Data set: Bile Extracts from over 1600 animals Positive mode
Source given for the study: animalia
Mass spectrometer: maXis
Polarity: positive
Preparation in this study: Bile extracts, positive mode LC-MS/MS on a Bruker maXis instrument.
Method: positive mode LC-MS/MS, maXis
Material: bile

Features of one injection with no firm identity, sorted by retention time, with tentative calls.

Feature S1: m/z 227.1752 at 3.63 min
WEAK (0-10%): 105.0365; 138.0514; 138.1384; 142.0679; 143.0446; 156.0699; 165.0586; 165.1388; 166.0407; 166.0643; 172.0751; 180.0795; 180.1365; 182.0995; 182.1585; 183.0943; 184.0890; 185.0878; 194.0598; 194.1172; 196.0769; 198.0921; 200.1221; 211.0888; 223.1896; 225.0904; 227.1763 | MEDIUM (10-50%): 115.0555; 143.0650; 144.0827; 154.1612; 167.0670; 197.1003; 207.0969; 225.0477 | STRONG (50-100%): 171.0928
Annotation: The ion is C12H23N2O2+. This scan alone may not settle the call. Much of the strong signal is not assigned to this ion.

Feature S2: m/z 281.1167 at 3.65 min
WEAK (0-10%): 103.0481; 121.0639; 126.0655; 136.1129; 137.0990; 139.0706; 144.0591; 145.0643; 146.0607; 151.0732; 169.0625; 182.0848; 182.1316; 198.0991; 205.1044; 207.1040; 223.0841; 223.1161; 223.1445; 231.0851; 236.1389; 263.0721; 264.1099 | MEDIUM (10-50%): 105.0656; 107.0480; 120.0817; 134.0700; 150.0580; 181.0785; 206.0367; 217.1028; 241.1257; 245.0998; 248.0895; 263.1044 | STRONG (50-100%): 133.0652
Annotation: Neutral losses: H2O to 263.1044, CH2O2 + H2O to 217.1028. Low-mass fragments fit 136.1129 C9H14N+. No confident formula. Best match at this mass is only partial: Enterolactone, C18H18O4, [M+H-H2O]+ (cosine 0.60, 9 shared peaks).

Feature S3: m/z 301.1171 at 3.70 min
WEAK (0-10%): 105.0664 [C3H9N2O2+]; 135.0831; 140.0809; 154.1000; 165.0865; 185.0716 [C11H9N2O+]; 186.0878; 210.0942; 283.1058 [C16H15N2O3+ loss of H2O] | MEDIUM (10-50%): 133.0657 [C9H9O+]; 136.0863; 145.0662 [C10H9O+]; 157.0682; 163.0726 [C5H11N2O4+]; 164.0809; 185.1079 [C12H13N2+]; 197.0836; 198.0797; 199.0853 [C12H11N2O+]; 211.0862 [C13H11N2O+ loss of C3H6O3]; 212.0964; 213.1020 [C13H13N2O+ loss of C3H4O3]; 214.1080; 225.0700; 227.0798; 227.1135; 229.0944 [C13H13N2O2+ loss of C3H4O2]; 239.0814 [C14H11N2O2+ loss of C2H6O2]; 240.0881; 242.1006; 255.1097 [C15H15N2O2+ loss of CH2O2]; 271.1285 | STRONG (50-100%): 107.0491 [C7H7O+]; 226.0736; 241.0967 [C14H13N2O2+ loss of C2H4O2]; 270.1211
Annotation: Ion formula probably C16H17N2O4+.

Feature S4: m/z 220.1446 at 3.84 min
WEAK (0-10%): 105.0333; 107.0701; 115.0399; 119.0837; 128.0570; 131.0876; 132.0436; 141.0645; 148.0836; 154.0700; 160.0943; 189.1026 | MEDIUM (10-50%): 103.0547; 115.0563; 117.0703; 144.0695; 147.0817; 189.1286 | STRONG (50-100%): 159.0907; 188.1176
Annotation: Neutral losses: CH4O to 188.1176. Ranked ion formulas (unconfirmed): C12H18N3O+ (score 0.38, explains 66%). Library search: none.

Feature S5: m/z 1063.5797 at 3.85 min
WEAK (0-10%): 208.0571; 319.2354 [C19H31N2O2+]; 335.2349; 338.2186; 338.2599; 412.2827; 460.2552; 461.2503; 464.2661; 479.2683; 482.2822; 497.2951; 499.2111; 500.2691; 510.2618; 512.2629; 514.2740; 516.2238; 517.3022; 532.2494; 532.2935; 533.2993; 534.2053; 538.2861; 546.2744; 552.2224 | MEDIUM (10-50%): 337.2539; 463.2726; 478.2607; 480.2767; 481.2759; 496.2724; 498.2848; 499.2949; 516.2910 | STRONG (50-100%): 462.2664
Annotation: Likely formula C26H45NO8S ([2M+H]+, ion C52H91N2O16S2+). Class: Steroids and steroid derivatives. This ion alone may not settle the call.

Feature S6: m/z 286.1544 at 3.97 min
WEAK (0-10%): 114.0629; 116.0483; 118.0726; 119.0871 [C9H11+]; 149.1006; 152.0834; 154.0677; 170.1006; 172.0722; 176.0901; 177.0899 [C11H13O2+]; 178.0984; 184.1189; 195.1314; 200.0731; 229.0993; 229.1158; 246.1253 [C13H16N3O2+ loss of C3H4]; 255.0936; 256.1147; 256.1444 [C15H18N3O+ loss of CH2O] | MEDIUM (10-50%): 105.0688 [C8H9+]; 115.0585; 133.0691; 148.0863; 154.0987; 157.0756 [C10H9N2+]; 200.1188 [C12H14N3+ loss of C4H6O2]; 226.1329 [C14H16N3+ loss of C2H4O2]; 227.1427; 228.1104 [C13H14N3O+ loss of C3H6O]; 255.1324; 286.1518 [C16H20N3O2+ (precursor)] | STRONG (50-100%): 117.0686 [C9H9+]; 147.0802 [C10H11O+]; 254.1290 [C15H16N3O+ loss of CH4O]
Annotation: Ion formula probably C16H20N3O2+.

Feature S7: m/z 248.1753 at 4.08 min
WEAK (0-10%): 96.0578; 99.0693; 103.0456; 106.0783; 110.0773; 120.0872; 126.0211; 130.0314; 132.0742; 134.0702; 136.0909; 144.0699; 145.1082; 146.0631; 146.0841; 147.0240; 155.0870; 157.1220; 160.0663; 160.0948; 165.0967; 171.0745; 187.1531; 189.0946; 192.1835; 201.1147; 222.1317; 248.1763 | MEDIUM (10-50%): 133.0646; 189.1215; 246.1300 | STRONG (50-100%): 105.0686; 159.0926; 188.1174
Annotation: Ranked ion formulas (unconfirmed): C14H22N3O+ (score 0.44, explains 60%). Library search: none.

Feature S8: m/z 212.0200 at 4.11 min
WEAK (0-10%): 109.0110; 124.0188; 135.0126; 136.0230; 138.9694; 166.9821; 168.9941; 195.0139; 210.1326; 212.0195 [C9H10NOS2+ (precursor)] | MEDIUM (10-50%): 165.9769 [C7H4NS2+ loss of C2H6O]; 169.9889; 194.0103 [C9H8NS2+ loss of H2O] | STRONG (50-100%): 167.9940 [C7H6NS2+ loss of C2H4O]
Annotation: Likely 2-(1,3-benzothiazol-2-ylsulfanyl)ethanol, OCCSc1nc2ccccc2s1 (C9H9NOS2, [M+H]+). Class: Benzothiazoles.
Ranked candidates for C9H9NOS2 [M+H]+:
- 0.72 2-(1,3-benzothiazol-2-ylsulfanyl)ethanol, OCCSc1nc2ccccc2s1
- 0.03 1-(1,3-benzothiazol-2-ylsulfanyl)ethanol, CC(O)Sc1nc2ccccc2s1
- 0.03 2-(2,1-benzothiazol-3-ylsulfanyl)ethanol, OCCSc1snc2ccccc12
- 0.22 not listed

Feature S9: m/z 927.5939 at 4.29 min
WEAK (0-10%): 227.1432; 253.1585; 302.1740; 307.2425; 317.2224; 328.1895; 335.1700; 337.2486; 354.2512; 371.2533; 389.2633; 412.2825; 430.2841; 448.2953; 462.2654; 466.3034 | MEDIUM (10-50%): 335.2351; 336.2393; 353.2450; 410.2665 [C26H36NO3+]; 411.2736; 429.2830; 447.2921; 465.3019 | STRONG (50-100%): 428.2772 [C26H38NO4+]; 446.2888 [C26H40NO5+]; 464.2972
Annotation: Ion formula probably C52H83N2O12+. Class: Steroids and steroid derivatives.

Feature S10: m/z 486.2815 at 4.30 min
WEAK (0-10%): 119.0888; 126.0265; 145.1006 [C11H13+]; 146.1085; 158.0870; 158.1045; 159.1213; 175.1439; 199.1472; 200.1488; 211.1488 [C16H19+]; 212.1488; 215.1384 [C13H20NaO+]; 225.1600; 227.1386 [C14H20NaO+]; 227.1743; 228.1427; 230.1620; 231.1409; 253.1921; 273.2200; 308.2450 [C15H34NO5+]; 318.2200; 335.2379; 465.2873; 484.2314 | MEDIUM (10-50%): 133.1048; 147.1160; 183.1179 [C14H15+]; 185.1349; 255.2028; 336.2411; 354.2507; 411.2809; 429.2803 | STRONG (50-100%): 486.2804 [C26H41NNaO6+ (precursor)]
Annotation: Likely formula C26H41NO6 ([M+Na]+, ion C26H41NNaO6+). Class: Steroids and steroid derivatives. This ion alone may not settle the call.

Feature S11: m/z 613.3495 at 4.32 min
WEAK (0-10%): 124.0397; 133.1013; 149.0277 [C5H9O3S+]; 160.0807; 168.0505; 184.0768; 205.0657; 209.1366; 213.1596; 225.0724; 227.1467 [C13H23OS+]; 255.1721; 293.2271; 295.2078; 295.2420; 296.2413; 320.2495; 338.2534; 339.2551; 355.2589; 366.2794; 396.2859; 413.2871; 495.3190; 559.3137; 560.3218; 613.3497 [C29H54N2NaO8S+ (precursor)] | MEDIUM (10-50%): 159.0777; 167.0556; 223.0747; 319.2451; 337.2506; 394.2741; 395.2772; 412.2781 | STRONG (50-100%): 166.0537 [C5H12NO3S+]
Annotation: Ion formula probably C29H54N2NaO8S+. This ion alone may not settle the call.

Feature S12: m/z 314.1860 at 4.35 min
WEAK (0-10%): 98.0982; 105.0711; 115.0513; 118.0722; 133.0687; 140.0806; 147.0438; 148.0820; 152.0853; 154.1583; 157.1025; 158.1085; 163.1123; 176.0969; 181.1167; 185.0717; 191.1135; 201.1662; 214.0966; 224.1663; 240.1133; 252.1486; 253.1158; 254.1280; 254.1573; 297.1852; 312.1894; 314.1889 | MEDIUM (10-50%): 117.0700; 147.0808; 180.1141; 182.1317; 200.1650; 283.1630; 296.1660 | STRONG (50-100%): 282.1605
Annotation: Neutral losses: CH4O to 282.1605. Ranked ion formulas (unconfirmed): C18H24N3O2+ (score 0.50, explains 70%). The first would be C18H23N3O2 as [M+H]+. Assuming C18H24N3O2+: fragments: 282.1605 C17H20N3O+, 254.1280 C15H16N3O+, 240.1133 C14H14N3O+, 154.1583 C10H20N+, 147.0808 C10H11O+, 140.0806 C6H10N3O+, 117.0700 C9H9+, 105.0711 C8H9+. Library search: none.

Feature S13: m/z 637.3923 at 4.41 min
MEDIUM (10-50%): 107.0893; 121.0997 [C9H13+]; 135.1167 [C10H15+]; 141.0183 [C6H5O4+]; 145.1027 [C11H13+]; 147.1151 [C11H15+]; 175.1089; 175.1499; 177.1283 [C12H17O+]; 184.0744; 187.1499 [C14H19+]; 189.1610; 191.1418 [C13H19O+]; 201.1291 [C14H17O+]; 201.1671; 203.1771 [C15H23+]; 205.1650; 205.1944 [C15H25+]; 207.1740 [C14H23O+]; 213.1619 [C16H21+]; 215.1802 [C16H23+]; 219.1693; 231.1743 [C16H23O+]; 267.1740 [C19H23O+]; 282.0426; 407.3323; 423.3413 [C26H47O4+]; 425.3323; 441.3443; 442.3260; 443.3472 [C29H47O3+]; 459.3353 [C25H47O7+]; 635.3729 | STRONG (50-100%): 177.1642 [C13H21+]; 282.0823; 465.2817 [C26H41O7+]
Annotation: Ion formula probably C35H57O10+.

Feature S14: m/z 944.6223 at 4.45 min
WEAK (0-10%): 158.0829; 336.2402; 353.2422 [C19H33N2O4+]; 411.2693; 430.2919; 448.2969; 462.2679; 480.2773; 481.3237; 498.2861 | MEDIUM (10-50%): 335.2361; 410.2680; 429.2820; 446.2897; 447.2906; 464.2990; 465.3037; 486.2825 | STRONG (50-100%): 428.2774
Annotation: Likely formula C26H41NO6 ([2M+NH4]+, ion C52H86N3O12+). Class: Steroids and steroid derivatives. This ion alone may not settle the call.

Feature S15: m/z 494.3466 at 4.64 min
WEAK (0-10%): 105.0713 [C8H9+]; 147.1170 [C11H15+]; 157.0979; 159.1178 [C12H15+]; 161.1314 [C12H17+]; 185.1335 [C14H17+]; 197.1336 [C15H17+]; 201.1613 [C15H21+]; 211.1458 [C16H19+]; 212.1286 [C11H18NO3+]; 225.1633 [C17H21+]; 226.1418 [C12H20NO3+]; 228.1532; 229.1550; 239.1779 [C18H23+]; 240.1611 [C13H22NO3+]; 241.1583 [C17H21O+]; 241.1958 [C18H25+]; 243.1734 [C17H23O+]; 293.2301 [C15H33O5+]; 295.2125 [C14H31O6+]; 295.2408; 458.3244 [C28H44NO4+ loss of 2 H2O] | MEDIUM (10-50%): 104.0713 [C4H10NO2+]; 186.1123 [C9H16NO3+]; 199.1491 [C15H19+]; 209.1328 [C16H17+]; 213.1634 [C16H21+]; 227.1440 [C16H19O+]; 227.1787 [C17H23+]; 319.2379; 320.2451 [C16H34NO5+]; 338.2525; 441.3205 [C25H45O6+ loss of C3H3N] | STRONG (50-100%): 337.2501; 440.3130 [C28H42NO3+ loss of 3 H2O]
Annotation: [M+H]+ of C28H47NO6; a weak lead is CCOC(=O)CNC(=O)CCC(C)C1CCC2C3C(O)CC4CC(O)CCC4(C)C3CC(O)C12C or something close to it.
Ranked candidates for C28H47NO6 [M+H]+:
- 0.31 CCOC(=O)CNC(=O)CCC(C)C1CCC2C3C(O)CC4CC(O)CCC4(C)C3CC(O)C12C
- 0.69 not listed

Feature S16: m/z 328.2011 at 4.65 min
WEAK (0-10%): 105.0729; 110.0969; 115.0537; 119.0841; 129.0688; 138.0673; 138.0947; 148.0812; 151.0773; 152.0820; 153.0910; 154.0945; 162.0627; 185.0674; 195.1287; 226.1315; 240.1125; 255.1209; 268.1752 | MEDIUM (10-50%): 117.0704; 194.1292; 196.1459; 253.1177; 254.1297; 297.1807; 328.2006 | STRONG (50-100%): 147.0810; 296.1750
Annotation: Neutral losses: CH4O to 296.1750. Ranked ion formulas (unconfirmed): C19H26N3O2+ (score 0.59, explains 84%). The first would be C19H25N3O2 as [M+H]+. Assuming C19H26N3O2+: peaks explained: 296.1750 C18H22N3O+, 254.1297 C15H16N3O+, 240.1125 C14H14N3O+, 194.1292 C10H16N3O+, 153.0910 C9H13O2+, 152.0820 C7H10N3O+, 147.0810 C10H11O+, 119.0841 C9H11+, 117.0704 C9H9+, 115.0537 C9H7+, 110.0969 C7H12N+. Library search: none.
